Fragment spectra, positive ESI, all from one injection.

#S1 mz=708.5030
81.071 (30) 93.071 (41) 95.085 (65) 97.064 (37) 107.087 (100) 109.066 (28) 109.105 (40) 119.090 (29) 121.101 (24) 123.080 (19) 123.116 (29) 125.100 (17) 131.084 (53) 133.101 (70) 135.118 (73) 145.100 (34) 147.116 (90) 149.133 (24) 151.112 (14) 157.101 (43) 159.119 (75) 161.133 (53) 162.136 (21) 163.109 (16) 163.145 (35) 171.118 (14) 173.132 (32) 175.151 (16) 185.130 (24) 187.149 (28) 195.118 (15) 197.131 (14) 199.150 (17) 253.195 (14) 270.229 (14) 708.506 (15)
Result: Fragments with one fitting formula: 173.132 C13H17+, 157.101 C12H13+, 151.112 C10H15O+, 95.085 C7H11+. No formula scored well. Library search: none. Retention time: 8.8 min.

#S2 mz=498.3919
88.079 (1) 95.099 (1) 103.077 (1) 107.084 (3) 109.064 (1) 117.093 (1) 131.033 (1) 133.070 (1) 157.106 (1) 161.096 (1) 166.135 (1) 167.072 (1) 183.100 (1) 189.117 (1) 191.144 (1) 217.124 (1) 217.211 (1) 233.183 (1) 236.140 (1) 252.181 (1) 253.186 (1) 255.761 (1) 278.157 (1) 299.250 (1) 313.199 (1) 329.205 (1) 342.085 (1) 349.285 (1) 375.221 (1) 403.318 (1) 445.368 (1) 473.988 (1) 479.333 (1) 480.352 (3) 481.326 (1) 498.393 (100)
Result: The ion is C30H53NNaO3+. Another ion of the same compound would help confirm this. Retention time: 8.8 min.

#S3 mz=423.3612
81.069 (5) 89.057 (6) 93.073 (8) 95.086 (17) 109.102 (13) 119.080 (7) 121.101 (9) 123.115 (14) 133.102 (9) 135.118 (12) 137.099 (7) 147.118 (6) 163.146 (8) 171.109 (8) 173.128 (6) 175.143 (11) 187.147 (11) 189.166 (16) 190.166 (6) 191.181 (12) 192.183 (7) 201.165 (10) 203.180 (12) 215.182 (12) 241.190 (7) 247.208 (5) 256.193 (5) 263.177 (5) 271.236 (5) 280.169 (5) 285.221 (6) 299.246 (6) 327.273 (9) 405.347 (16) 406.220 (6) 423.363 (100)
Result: The ion is C30H47O+. Retention time: 8.7 min.

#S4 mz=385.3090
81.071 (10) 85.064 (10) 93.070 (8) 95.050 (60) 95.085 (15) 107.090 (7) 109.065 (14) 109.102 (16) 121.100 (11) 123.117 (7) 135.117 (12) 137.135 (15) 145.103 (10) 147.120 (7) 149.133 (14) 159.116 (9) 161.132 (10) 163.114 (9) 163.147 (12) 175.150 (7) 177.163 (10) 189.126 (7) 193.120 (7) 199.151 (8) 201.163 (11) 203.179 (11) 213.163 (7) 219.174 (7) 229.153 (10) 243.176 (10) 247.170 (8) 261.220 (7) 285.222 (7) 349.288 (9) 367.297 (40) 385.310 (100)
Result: Best ion formula, uncertain: C26H41O2+. Retention time: 8.8 min.

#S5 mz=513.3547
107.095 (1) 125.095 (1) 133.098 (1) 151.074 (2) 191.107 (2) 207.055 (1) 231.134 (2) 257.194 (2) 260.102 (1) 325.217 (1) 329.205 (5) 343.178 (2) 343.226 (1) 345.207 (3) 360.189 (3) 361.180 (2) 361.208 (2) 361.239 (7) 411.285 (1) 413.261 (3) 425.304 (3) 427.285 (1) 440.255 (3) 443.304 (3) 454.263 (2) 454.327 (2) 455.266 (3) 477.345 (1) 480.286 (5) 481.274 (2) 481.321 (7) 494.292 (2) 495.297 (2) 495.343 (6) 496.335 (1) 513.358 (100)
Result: Best ion formula, uncertain: C30H50NaO5+. Retention time: 8.9 min.

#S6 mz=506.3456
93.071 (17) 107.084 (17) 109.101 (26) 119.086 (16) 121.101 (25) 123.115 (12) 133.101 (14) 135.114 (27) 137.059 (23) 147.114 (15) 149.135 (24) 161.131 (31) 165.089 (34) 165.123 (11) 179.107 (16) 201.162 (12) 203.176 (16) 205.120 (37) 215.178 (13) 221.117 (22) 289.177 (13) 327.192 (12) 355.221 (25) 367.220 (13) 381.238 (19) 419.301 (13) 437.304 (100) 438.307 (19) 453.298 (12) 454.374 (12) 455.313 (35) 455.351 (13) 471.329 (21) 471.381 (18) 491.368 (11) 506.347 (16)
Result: Best ion formula, uncertain: C29H48NO6+. This scan alone may not settle the call. Retention time: 8.6 min.

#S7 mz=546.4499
81.965 (3) 87.929 (3) 88.076 (100) [C4H10NO+] 88.111 (4) 96.052 (3) 109.104 (5) 121.083 (2) 135.120 (4) 137.095 (2) 157.099 (4) 199.117 (2) 210.086 (2) 219.110 (3) 253.202 (3) 278.134 (2) 423.362 (8) 428.313 (2) 445.246 (2) 459.381 (13) [C30H51O3+] 512.285 (2)
Result: Best ion formula, uncertain: C34H60NO4+. Confidence 0.63. Retention time: 8.8 min.
Ranked candidates: CCCC(=O)NC1CCC2(C)C(CCC3(C)C2CC(O)C2C(C4(C)CCC(C(C)(C)O)O4)CCC23C)C1(C)C as [M+H]+: 0.18 | CCC(CCC(C)C1CCC2C3CC=C4CC(OC(=O)OCCNCCO)CCC4(C)C3CCC12C)C(C)C as [M+H]+: 0.06 | C=CC(=O)OCCOCCOC1CCC2(C)C(=CCC3C2CCC2(C)C(C(C)CCCC(C)C)CCC32)C1 as [M+NH4]+: 0.05 | other: 0.71

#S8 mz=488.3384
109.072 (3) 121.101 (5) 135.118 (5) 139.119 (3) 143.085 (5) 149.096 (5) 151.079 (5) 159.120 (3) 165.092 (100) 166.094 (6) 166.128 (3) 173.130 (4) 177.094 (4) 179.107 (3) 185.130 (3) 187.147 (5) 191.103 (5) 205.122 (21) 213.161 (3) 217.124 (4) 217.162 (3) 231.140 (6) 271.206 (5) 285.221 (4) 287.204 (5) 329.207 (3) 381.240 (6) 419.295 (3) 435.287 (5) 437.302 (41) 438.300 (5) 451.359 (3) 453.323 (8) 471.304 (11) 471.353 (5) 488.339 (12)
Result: Fragments with one fitting formula: 149.096 C10H13O+. No formula scored well. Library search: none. Retention time: 8.7 min.

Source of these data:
Source given for the study: eudicotyledons
Instrument: Maxis II q-TOF
Preparation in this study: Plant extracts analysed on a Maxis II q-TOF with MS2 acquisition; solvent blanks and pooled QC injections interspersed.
Dataset: Various plant parts
